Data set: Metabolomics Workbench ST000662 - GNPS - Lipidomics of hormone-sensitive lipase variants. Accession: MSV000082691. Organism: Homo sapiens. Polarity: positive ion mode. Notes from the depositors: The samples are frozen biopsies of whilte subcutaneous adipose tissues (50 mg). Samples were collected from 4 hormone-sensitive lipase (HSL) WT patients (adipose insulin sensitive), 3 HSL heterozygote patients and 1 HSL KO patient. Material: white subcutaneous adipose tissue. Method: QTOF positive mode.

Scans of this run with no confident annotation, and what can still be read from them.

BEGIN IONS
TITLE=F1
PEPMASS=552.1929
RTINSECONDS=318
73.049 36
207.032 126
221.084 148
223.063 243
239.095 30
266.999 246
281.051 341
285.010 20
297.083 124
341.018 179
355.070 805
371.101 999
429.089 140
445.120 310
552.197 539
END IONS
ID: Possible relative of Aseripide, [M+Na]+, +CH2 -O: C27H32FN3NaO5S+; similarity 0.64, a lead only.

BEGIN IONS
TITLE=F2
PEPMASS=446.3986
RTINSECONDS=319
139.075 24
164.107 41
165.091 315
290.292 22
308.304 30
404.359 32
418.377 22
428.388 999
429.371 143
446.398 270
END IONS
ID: Best ion formula, uncertain: C29H52NO2+. A better scan would help confirm this.
Peak formulas, by exact mass: 164.107 C10H14NO+ | 165.091 C10H13O2+ | 428.388 C29H50NO+ (H2O lost) | 446.398 precursor

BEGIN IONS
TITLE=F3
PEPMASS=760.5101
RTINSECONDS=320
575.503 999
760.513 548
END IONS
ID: Best ion formula, uncertain: C40H75NO10P+. Likely class: Glycerophospholipids.
Peak formulas, by exact mass: 575.503 C37H67O4+ | 760.513 precursor

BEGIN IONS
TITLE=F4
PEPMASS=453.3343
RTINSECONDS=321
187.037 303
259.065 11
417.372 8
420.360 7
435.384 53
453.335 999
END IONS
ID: Likely formula C28H46O3 ([M+Na]+, ion C28H46NaO3+). This ion alone may not settle the call.
Peak formulas, by exact mass: 187.037 C9H8NaO3+ | 453.335 precursor

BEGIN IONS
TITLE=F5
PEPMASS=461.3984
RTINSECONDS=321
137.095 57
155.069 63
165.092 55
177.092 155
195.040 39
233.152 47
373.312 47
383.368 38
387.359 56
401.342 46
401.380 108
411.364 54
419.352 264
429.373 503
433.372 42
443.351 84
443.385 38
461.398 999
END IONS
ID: Likely formula C30H52O3 ([M+H]+, ion C30H53O3+).
Peak formulas, by exact mass: 165.092 C10H13O2+ | 177.092 C11H13O2+ | 373.312 C25H41O2+ (C5H12O lost) | 383.368 C28H47+ (C2H6O3 lost) | 401.342 C27H45O2+ (C3H8O lost) | 401.380 C28H49O+ (C2H4O2 lost) | 411.364 C29H47O+ (CH6O2 lost) | 419.352 C27H47O3+ (C3H6 lost) | 429.373 C29H49O2+ (CH4O lost) | 461.398 precursor
Chance of each structure for C30H52O3 [M+H]+: COC12OC(C)(CCCC(C)CCCC(C)CCCC(C)C)CCC1=C(C)C(=O)C(C)=C2C, p=23% | COCc1c(C)c(C)c(O)c2c1OC(C)(CCCC(C)CCCC(C)CCCC(C)C)CC2, p=11% | COCc1c(C)c2c(c(C)c1O)CCC(C)(CCCC(C)CCCC(C)CCCC(C)C)O2, p=6% | COC1Cc2c(C)c(O)c(C)c(C)c2OC1(C)CCCC(C)CCCC(C)CCCC(C)C, p=6% | COC(C)(CCCC(C)CCCC(C)CCCC(C)C)CCC1=C(C)C(=O)C(C)=C(C)C1=O, p=6% | not listed, p=48%

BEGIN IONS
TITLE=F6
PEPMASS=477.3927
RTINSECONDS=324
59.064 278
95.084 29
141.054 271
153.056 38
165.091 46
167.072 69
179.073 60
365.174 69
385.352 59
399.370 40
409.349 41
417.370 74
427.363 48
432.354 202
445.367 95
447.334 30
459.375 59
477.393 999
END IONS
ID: Losses from the precursor: CH4O to 445.367.

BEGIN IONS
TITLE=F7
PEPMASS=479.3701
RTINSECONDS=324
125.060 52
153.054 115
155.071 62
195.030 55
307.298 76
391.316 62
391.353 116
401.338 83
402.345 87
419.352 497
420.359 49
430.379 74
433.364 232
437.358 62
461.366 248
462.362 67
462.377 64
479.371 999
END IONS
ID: Losses from the precursor: CH2O2 to 433.364. Low-mass fragments fit 155.071 C8H11O3+, 125.060 C7H9O2+.

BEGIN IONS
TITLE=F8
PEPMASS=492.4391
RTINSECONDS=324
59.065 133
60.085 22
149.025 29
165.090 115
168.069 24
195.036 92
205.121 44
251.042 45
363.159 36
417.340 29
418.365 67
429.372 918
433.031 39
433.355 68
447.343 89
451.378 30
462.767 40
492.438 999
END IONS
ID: Tentative formulas, best first: C31H58NO3+ 0.20.

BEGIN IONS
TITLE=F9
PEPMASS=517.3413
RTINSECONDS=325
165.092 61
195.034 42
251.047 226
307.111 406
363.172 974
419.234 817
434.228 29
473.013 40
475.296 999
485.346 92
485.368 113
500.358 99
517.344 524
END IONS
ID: Best ion formula, uncertain: C31H50O4P+.
Peak formulas, by exact mass: 251.047 C12H12O4P+ | 307.111 C16H20O4P+ | 363.172 C20H28O4P+ | 419.234 C24H36O4P+ (C7H14 lost) | 475.296 C28H44O4P+ (C3H6 lost) | 517.344 precursor
Chance of each structure for C31H49O4P [M+H]+: CC(C)OP(=O)(Oc1ccc(C(C)(C)C)cc1C(C)(C)C)Oc1ccc(C(C)(C)C)cc1C(C)(C)C (in silico), p=12% | not listed, p=88%

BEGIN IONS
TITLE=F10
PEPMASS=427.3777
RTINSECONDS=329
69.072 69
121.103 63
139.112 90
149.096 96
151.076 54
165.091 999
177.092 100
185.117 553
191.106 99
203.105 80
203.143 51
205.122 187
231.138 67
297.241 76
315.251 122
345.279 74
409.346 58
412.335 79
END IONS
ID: Likely formula C26H50O4 ([M+H]+, ion C26H51O4+). Likely class: Fatty Acyls. A better scan would help confirm this.
Peak formulas, by exact mass: 139.112 C9H15O+ | 149.096 C10H13O+ | 151.076 C9H11O2+ | 165.091 C10H13O2+ | 185.117 C10H17O3+ | 203.143 C14H19O+
Chance of each structure for C26H50O4 [M+H]+: bis (2ethylhexyl) sebacate, CCCCC(CC)COC(=O)CCCCCCCCC(=O)OCC(CC)CCCC, p=6% | Dioctyl sebacate, CCCCCCCCOC(=O)CCCCCCCCC(=O)OCCCCCCCC, p=5% | not listed, p=89%

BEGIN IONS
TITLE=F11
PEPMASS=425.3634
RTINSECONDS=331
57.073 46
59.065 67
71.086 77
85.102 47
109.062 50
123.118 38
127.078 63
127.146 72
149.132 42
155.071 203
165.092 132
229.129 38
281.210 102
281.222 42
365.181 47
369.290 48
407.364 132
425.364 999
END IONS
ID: [M+H]+ of C26H48O4; best candidate, uncertain: DINCH, CC(C)CCCCCCOC(=O)C1CCCCC1C(=O)OCCCCCCC(C)C.

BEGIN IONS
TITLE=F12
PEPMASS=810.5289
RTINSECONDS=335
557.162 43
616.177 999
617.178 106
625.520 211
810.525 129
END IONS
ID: Best ion formula, uncertain: C44H77NO10P+.

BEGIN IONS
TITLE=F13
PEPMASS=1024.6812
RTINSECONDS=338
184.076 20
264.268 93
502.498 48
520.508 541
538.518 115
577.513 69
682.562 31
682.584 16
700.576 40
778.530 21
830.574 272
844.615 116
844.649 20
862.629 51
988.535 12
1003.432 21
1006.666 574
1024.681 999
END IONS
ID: Likely formula C52H97NO18 ([M+H]+, ion C52H98NO18+).
Peak formulas, by exact mass: 264.268 C18H34N+ | 502.498 C34H64NO+ | 682.562 C40H76NO7+ | 700.576 C40H78NO8+ | 830.574 C45H82O13+• | 844.615 C46H86NO12+ | 862.629 C46H88NO13+ | 1006.666 C52H96NO17+ (H2O lost) | 1024.681 precursor
Chance of each structure for C52H97NO18 [M+H]+: CCCCCCCCCCCCCC=CC(O)C(COC1OC(CO)C(OC2OC(CO)C(OC3OC(CO)C(O)C(O)C3O)C(O)C2O)C(O)C1O)NC(=O)CCCCCCCCCCCCCCC, p=11% | CCCCCCCCCCCCCCCCCCCCCCCCCCCC=CC(O)C(COC1OC(CO)C(OC2OC(CO)C(OC3OC(CO)C(O)C(O)C3O)C(O)C2O)C(O)C1O)NC(C)=O, p=7% | iGb3Cer d18:0/16:1, CCCCCCC=CCCCCCCCC(=O)NC(COC1OC(CO)C(OC2OC(CO)C(O)C(OC3OC(CO)C(O)C(O)C3O)C2O)C(O)C1O)C(O)CCCCCCCCCCCCCCC, p=4% | CCCCCCCCCCCCCC=CC(O)C(COC1OC(COC2OC(COC3OC(CO)C(O)C(O)C3O)C(O)C(O)C2O)C(O)C(O)C1O)NC(=O)CCCCCCCCCCCCCCC, p=4% | not listed, p=74%

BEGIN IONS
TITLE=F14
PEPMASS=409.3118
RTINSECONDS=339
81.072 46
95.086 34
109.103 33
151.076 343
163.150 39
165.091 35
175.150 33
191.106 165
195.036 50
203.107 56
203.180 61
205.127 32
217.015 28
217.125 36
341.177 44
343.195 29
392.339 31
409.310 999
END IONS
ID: Tentative formulas, best first: C28H41O2+ 0.31. Low-mass fragments fit 151.076 C9H11O2+, 95.086 C7H11+.

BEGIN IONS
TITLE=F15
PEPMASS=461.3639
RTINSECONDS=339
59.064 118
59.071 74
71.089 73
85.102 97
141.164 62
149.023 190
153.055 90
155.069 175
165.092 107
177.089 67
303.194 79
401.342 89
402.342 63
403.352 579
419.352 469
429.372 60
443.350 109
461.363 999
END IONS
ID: Ion formula C29H49O4+; adduct and structure open. A better scan would help confirm this.
